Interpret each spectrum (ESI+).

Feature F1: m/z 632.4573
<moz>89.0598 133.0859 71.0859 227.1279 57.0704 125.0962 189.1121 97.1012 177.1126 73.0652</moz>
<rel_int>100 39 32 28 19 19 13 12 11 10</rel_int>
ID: Likely formula C30H62O12 ([M+NH4]+, ion C30H66NO12+). Confidence 0.74. Eluted at 4.8 min.
Peak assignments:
  57.0704: C4H9+
  71.0859: C5H11+
  73.0652: C4H9O+
  89.0598: C4H9O2+
  97.1012: C7H13+
  177.1126: C8H17O4+
  189.1121: C9H17O4+
  227.1279: C12H19O4+
Structure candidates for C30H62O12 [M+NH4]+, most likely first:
  CCCCCCCCOCCOCCOCCOCCOCCOCCOCCOCCOCCOCCOCCO 0.37
  none of these 0.63

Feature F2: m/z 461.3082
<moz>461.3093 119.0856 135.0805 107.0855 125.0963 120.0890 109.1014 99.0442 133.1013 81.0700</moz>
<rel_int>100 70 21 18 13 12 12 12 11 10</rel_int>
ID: Low-mass fragments fit 135.0805 C9H11O+, 119.0856 C9H11+, 109.1014 C8H13+, 107.0855 C8H11+, 99.0442 C5H7O2+, 81.0700 C6H9+. Tentative formulas, best first: C28H45O3S+, score 0.30. Eluted at 4.8 min.

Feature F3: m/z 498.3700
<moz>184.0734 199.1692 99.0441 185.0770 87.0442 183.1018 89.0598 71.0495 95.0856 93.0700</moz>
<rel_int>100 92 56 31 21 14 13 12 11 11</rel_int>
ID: Low-mass fragments fit 99.0441 C5H7O2+, 95.0856 C7H11+, 93.0700 C7H9+, 89.0598 C4H9O2+, 87.0442 C4H7O2+, 71.0495 C4H7O+. Eluted at 5.1 min.

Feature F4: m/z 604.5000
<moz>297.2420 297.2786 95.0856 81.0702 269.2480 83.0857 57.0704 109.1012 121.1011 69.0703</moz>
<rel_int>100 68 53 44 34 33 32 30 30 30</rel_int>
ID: Low-mass fragments fit 109.1012 C8H13+, 95.0856 C7H11+, 83.0857 C6H11+, 81.0702 C6H9+, 69.0703 C5H9+, 57.0704 C4H9+. Eluted at 6.6 min.

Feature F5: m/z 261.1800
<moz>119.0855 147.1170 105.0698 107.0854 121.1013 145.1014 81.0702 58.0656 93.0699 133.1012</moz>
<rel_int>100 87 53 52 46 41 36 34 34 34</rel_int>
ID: Low-mass fragments fit 81.0702 C6H9+, 58.0656 C3H8N+. Tentative formulas, best first: C12H25N2O4+, score 0.12. Eluted at 7.1 min.

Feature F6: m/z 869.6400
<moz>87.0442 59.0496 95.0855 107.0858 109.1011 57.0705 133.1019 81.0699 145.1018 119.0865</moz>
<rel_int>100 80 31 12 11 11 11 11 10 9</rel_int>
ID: Low-mass fragments fit 145.1018 C11H13+, 109.1011 C8H13+, 107.0858 C8H11+, 95.0855 C7H11+, 87.0442 C4H7O2+, 81.0699 C6H9+, 59.0496 C3H7O+, 57.0705 C4H9+. Eluted at 7.6 min.

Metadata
Organism: Homo sapiens
Mass spectrometer: Q Exactive
Material: oral cavity
Method: C18 positive ESI, Q Exactive
Extract: ethanol-water (9:1)
Clinical group: healthy
Project: Amerindians UrbanizationGradient
Keywords: feces, urine, skin, urban
